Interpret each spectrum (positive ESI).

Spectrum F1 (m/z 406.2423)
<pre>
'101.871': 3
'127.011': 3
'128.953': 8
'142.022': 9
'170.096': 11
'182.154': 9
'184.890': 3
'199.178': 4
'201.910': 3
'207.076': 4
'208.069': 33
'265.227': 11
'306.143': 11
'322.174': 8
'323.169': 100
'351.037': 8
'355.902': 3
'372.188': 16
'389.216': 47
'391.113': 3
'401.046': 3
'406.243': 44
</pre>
Losses from the precursor: NH3 to 389.216. Small ions: 170.096 C12H12N+. No confident formula. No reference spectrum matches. Eluted at 525 s.

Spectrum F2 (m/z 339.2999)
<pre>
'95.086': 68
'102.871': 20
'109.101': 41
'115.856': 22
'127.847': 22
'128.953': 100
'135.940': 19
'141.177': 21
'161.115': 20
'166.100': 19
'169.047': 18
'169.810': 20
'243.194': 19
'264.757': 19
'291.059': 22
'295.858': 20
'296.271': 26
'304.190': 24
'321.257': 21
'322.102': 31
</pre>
Best ion formula, uncertain: C20H39N2O2+. A better scan would help confirm this. Eluted at 526 s.

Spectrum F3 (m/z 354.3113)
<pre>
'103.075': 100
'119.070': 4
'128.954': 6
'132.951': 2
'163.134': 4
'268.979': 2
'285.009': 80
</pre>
Reads as siloxane background ion. A better scan would help confirm this. (p = 0.86). Eluted at 532 s.

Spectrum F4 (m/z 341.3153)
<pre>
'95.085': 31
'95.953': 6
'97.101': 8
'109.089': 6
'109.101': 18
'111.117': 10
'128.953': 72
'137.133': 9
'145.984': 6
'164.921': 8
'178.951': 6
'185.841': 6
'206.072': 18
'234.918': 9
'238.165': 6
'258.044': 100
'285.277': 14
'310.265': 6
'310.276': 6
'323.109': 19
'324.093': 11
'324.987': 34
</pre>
Small ions: 137.133 C10H17+, 111.117 C8H15+, 109.101 C8H13+, 97.101 C7H13+, 95.085 C7H11+. No confident formula. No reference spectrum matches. Eluted at 537 s.

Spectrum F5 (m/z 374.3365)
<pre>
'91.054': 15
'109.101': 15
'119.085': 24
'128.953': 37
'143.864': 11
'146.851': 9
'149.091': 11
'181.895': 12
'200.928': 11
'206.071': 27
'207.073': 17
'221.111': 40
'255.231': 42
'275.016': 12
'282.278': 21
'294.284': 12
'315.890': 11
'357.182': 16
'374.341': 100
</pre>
Small ions: 149.091 C5H13N2O3+, 119.085 C9H11+, 109.101 C8H13+, 91.054 C7H7+. Often a marker: 91.054 (benzyl or tropylium); isomers are possible. No confident formula. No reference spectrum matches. Eluted at 542 s.

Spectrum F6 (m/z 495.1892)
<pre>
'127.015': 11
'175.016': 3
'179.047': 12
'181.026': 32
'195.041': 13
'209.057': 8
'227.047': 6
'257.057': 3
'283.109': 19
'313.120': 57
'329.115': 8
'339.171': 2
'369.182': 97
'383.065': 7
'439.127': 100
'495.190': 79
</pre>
Losses from the precursor: C4H8 to 439.127. Tentative formulas, best first: C21H37O9P2+ (score 0.78, explains 100%). If right, neutral C21H36O9P2, [M+H]+. Under C21H37O9P2+: peaks explained: 439.127 C17H29O9P2+, 383.065 C13H21O9P2+, 369.182 C19H30O5P+, 329.115 C15H22O6P+, 313.120 C15H22O5P+, 283.109 C14H20O4P+, 227.047 C10H12O4P+, 209.057 C7H14O5P+, 195.041 C6H12O5P+, 181.026 C5H10O5P+, 179.047 C6H12O4P+, 127.015 C2H8O4P+. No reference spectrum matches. Eluted at 545 s.

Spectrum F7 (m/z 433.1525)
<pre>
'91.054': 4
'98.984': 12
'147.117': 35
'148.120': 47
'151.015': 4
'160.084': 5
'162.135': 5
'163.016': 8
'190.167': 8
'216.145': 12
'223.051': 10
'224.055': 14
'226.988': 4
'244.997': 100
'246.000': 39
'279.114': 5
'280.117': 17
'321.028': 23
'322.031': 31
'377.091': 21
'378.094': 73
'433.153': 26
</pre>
Losses from the precursor: C4H8 to 377.091. Small ions: 147.117 C11H15+. No confident formula. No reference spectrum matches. Eluted at 557 s.

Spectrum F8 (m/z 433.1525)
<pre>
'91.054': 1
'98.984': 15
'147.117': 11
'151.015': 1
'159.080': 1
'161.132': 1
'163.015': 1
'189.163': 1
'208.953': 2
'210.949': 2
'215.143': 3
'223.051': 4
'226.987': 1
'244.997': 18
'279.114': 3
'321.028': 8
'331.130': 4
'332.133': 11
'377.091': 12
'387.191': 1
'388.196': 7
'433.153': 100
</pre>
Losses from the precursor: C4H8 to 377.091. Small ions: 161.132 C12H17+, 147.117 C11H15+. Tentative formulas, best first: C24H27NaO4P+ (score 0.13, explains 85%). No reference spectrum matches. Eluted at 563 s.

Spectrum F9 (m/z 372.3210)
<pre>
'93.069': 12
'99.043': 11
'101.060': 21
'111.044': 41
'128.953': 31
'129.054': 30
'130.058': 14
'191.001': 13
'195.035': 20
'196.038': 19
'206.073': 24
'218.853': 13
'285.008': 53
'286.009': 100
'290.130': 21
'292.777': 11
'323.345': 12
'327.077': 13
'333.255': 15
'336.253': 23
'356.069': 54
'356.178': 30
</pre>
Small ions: 129.054 C6H9O3+, 111.044 C6H7O2+, 101.060 C5H9O2+, 93.069 C7H9+. No confident formula. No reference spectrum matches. Eluted at 564 s.

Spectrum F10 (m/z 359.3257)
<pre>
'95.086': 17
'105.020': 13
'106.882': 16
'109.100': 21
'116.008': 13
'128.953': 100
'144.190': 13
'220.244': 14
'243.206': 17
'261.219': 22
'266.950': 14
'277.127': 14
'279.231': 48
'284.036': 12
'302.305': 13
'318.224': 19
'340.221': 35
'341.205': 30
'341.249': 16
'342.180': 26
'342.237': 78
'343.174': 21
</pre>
Ion formula C20H43N2O3+; adduct and structure open. A better scan would help confirm this. Much of the strong signal is not assigned to this ion. Eluted at 565 s.

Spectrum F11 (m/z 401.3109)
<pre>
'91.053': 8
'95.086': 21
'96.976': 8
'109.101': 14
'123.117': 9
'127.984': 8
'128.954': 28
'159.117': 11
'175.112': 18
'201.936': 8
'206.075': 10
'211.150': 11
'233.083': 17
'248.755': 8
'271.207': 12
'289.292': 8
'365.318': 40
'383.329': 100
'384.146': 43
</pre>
Small ions: 159.117 C12H15+, 123.117 C9H15+, 109.101 C8H13+, 95.086 C7H11+. No confident formula. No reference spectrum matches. Eluted at 593 s.

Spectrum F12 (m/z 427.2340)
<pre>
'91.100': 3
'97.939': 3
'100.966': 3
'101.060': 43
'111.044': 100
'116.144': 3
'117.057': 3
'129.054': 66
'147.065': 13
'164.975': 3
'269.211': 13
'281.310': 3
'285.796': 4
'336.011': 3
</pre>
Small ions: 129.054 C6H9O3+, 111.044 C6H7O2+, 101.060 C5H9O2+. Tentative formulas, best first: C21H36N2O5P+ (score 0.09, explains 78%). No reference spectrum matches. Eluted at 613 s.

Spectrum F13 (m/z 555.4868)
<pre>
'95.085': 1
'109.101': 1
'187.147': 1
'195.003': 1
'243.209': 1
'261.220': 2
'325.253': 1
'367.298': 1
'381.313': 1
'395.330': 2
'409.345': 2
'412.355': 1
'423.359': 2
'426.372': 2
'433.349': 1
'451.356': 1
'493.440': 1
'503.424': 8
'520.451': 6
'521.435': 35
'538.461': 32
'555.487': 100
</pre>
Best ion formula, uncertain: C36H63N2O2+. A better scan would help confirm this. Eluted at 621 s.

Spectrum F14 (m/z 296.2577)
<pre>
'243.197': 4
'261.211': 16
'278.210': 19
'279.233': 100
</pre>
Ion formula C18H34NO2+; adduct and structure open. A better scan would help confirm this. Eluted at 625 s.

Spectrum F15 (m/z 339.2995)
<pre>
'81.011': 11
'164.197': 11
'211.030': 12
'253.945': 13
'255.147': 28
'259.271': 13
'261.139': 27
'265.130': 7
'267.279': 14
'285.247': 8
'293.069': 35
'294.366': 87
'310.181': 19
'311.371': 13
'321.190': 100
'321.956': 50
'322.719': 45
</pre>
Best ion formula, uncertain: C20H39N2O2+. A better scan would help confirm this. Much of the strong signal is not assigned to this ion. Eluted at 639 s.

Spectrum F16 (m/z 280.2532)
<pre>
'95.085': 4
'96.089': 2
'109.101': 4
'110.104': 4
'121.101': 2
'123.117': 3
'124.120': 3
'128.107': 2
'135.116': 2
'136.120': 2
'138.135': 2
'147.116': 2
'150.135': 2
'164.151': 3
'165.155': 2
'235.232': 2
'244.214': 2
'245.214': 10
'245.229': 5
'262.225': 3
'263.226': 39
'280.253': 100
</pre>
No confident formula. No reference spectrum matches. Eluted at 639 s.

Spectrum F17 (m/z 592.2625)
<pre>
'93.070': 3
'110.021': 5 C3H5NNaO2+
'120.966': 21
'207.998': 100 C3H8NNaO6P+
'385.273': 29 C25H37O3+
'407.256': 11
'425.265': 2
'487.217': 7
'505.231': 24 C25H39NaO7P+ (loss of C3H5NO2)
</pre>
Probably LPS 22:6, C28H44NO9P, as [M+Na]+. (p = 0.79). Eluted at 641 s.

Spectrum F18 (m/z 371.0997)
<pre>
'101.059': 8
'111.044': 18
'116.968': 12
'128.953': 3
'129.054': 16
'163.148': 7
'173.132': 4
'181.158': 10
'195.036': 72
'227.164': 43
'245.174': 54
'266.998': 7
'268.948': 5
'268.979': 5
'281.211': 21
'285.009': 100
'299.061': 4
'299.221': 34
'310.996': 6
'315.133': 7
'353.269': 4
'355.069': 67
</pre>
Small ions: 163.148 C12H19+, 129.054 C6H9O3+, 111.044 C6H7O2+, 101.059 C5H9O2+. No confident formula. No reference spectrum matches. Eluted at 643 s.

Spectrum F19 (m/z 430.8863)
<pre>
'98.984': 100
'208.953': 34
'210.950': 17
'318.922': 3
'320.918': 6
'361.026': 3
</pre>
Reads as inorganic or metal-containing ion. (p = 0.80). Eluted at 651 s.

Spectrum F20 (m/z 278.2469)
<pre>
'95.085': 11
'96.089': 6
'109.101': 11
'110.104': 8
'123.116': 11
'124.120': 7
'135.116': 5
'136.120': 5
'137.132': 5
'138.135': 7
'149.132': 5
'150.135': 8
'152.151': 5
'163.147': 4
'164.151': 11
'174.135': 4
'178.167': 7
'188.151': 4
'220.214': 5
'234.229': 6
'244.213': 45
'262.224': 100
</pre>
Ion formula C18H32NO+; adduct and structure open. A better scan would help confirm this. Much of the strong signal is not assigned to this ion. Eluted at 653 s.

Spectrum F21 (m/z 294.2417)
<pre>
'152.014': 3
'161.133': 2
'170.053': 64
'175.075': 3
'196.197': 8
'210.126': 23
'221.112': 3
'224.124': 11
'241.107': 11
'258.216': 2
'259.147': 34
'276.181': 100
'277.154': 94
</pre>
Ion formula C18H32NO2+; adduct and structure open. A better scan would help confirm this. Much of the strong signal is not assigned to this ion. Eluted at 662 s.

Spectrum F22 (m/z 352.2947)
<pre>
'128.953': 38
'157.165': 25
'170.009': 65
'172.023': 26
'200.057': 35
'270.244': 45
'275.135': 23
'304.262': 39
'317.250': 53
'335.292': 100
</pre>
Best ion formula, uncertain: C20H38N3O2+. A better scan would help confirm this. Eluted at 663 s.

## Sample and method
Organism: Mus musculus
Acquired on: LTQ Orbitrap Velos
Time: 2 days
Treatment: West Nile virus E218A mutant
Strain: C57BL/6J
Method: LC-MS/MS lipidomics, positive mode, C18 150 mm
Material: brain cortex
Extract: MPLEx chloroform/methanol, lipid phase
Data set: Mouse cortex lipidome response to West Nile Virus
